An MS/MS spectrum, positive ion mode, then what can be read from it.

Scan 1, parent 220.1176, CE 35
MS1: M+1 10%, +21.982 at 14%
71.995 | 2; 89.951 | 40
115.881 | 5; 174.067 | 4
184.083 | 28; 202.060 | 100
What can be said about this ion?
Ion formula probably C9H18NO5+. This scan alone may not settle the call. Some main peaks are unassigned, so the spectrum may be mixed. RT 29.8 min.

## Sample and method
Listed for the study as a whole: Petroselinum crispum, blank sample
Acquired on: LTQ-FT (Thermo Fisher Scientific)
Run details: cultivar: Paramount; organism: Petroselinum crispum; tissue: root; treatment: cultivation shelf grown
Dataset: LC-MS analysis of parsley
